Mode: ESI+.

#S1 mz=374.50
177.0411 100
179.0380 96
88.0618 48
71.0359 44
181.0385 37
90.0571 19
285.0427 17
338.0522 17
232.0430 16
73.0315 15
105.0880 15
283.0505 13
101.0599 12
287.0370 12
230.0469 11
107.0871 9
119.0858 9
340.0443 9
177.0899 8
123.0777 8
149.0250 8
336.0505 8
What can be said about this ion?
Small ions: 119.0858 C9H11+, 101.0599 C5H9O2+. No confident formula. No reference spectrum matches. Retention 422 s.

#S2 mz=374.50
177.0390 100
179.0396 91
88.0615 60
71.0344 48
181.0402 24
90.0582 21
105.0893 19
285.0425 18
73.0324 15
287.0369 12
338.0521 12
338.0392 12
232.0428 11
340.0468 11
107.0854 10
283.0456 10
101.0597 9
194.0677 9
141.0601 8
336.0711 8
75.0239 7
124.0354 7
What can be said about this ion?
Small ions: 107.0854 C8H11+, 101.0597 C5H9O2+. No confident formula. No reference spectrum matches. Retention 427 s.

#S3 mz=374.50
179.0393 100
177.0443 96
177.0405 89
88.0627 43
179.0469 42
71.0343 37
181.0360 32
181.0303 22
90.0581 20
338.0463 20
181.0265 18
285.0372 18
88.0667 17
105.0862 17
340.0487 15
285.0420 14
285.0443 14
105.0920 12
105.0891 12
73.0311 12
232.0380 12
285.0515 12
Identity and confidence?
No confident formula. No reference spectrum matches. Retention 428 s.

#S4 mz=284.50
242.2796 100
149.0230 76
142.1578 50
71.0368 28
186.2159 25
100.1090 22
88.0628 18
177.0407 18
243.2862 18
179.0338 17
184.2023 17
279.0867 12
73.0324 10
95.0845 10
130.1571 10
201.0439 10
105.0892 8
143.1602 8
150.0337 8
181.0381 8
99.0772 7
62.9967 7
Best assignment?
No confident formula. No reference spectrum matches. Retention 430 s.

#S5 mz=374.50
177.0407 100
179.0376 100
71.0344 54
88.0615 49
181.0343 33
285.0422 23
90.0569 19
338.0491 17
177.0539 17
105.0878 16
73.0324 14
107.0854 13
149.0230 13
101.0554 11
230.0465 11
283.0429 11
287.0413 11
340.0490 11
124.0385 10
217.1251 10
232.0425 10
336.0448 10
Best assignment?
Small ions: 149.0230 C8H5O3+, 107.0854 C8H11+. No confident formula. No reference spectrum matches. Retention 430 s.

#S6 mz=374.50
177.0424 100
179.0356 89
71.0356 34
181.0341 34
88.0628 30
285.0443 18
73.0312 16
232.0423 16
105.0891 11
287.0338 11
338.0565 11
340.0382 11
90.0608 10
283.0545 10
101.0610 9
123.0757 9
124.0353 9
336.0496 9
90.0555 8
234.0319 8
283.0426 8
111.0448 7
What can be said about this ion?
Small ions: 90.0555 C3H8NO2+. No confident formula. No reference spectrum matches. Retention 431 s.

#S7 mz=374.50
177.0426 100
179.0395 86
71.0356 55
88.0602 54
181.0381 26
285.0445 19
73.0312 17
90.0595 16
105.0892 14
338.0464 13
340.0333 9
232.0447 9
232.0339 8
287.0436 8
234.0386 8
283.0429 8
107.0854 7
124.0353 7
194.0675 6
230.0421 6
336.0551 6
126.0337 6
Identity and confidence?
Small ions: 107.0854 C8H11+. No confident formula. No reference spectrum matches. Retention 433 s.

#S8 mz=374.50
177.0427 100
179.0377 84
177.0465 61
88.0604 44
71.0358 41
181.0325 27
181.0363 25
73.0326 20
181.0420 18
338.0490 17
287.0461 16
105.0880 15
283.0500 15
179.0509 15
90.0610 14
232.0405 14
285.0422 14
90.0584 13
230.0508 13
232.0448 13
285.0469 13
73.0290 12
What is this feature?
No confident formula. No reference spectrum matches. Retention 433 s.

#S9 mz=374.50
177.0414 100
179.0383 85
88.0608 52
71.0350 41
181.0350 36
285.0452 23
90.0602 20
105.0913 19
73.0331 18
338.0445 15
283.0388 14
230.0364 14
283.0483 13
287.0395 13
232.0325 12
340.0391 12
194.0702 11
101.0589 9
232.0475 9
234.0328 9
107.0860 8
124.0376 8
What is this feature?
Small ions: 107.0860 C8H11+, 105.0913 C5H13O2+. No confident formula. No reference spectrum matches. Retention 434 s.

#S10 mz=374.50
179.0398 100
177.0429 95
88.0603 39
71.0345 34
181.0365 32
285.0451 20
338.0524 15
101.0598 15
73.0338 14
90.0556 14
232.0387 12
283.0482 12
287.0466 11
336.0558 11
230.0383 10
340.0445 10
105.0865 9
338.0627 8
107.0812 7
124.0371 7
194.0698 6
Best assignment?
Small ions: 107.0812 C3H11N2O2+, 101.0598 C5H9O2+. No confident formula. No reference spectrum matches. Retention 436 s.

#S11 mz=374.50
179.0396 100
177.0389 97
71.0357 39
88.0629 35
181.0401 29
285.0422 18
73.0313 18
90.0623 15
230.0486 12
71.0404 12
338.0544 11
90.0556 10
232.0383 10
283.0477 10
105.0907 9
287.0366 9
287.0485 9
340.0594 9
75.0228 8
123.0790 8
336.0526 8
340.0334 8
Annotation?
Small ions: 105.0907 C5H13O2+. No confident formula. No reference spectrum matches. Retention 443 s.

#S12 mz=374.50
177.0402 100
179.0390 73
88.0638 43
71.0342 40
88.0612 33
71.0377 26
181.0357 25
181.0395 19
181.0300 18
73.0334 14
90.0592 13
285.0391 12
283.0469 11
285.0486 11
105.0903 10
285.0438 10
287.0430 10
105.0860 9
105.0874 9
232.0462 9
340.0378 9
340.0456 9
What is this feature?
No confident formula. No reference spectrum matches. Retention 447 s.

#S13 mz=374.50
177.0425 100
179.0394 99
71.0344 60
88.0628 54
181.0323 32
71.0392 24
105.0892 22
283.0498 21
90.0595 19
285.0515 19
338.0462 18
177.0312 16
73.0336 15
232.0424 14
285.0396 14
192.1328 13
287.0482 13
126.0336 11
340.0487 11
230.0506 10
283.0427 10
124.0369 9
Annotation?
No confident formula. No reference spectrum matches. Retention 448 s.

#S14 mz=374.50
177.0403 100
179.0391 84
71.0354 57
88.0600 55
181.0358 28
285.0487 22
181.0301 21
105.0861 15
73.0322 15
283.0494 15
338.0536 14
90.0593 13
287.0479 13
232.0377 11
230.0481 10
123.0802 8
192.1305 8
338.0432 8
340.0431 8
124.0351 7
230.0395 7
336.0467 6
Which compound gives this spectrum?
Small ions: 123.0802 C8H11O+. No confident formula. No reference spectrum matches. Retention 450 s.

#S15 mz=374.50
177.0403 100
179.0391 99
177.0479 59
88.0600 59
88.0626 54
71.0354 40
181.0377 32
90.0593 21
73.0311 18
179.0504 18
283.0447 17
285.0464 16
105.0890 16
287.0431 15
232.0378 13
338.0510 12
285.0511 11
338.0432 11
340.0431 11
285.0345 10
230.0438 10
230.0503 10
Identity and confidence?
No confident formula. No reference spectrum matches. Retention 459 s.

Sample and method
Species named by the depositors: Water
Study design: Inter-laboratory trial for non-target analysis of passive sampler extracts from a drinking water treatment plant. Extracts from source river water and treated drinking water (2 or 4 day exposure), a procedural blank and internal standards were analysed by many laboratories with a pre-defined and an in-house LC-HRMS method.
Sample metadata: material: drinking water passive sampler extract; method: pre-defined method, reversed-phase LC-HRMS
Tags: Network
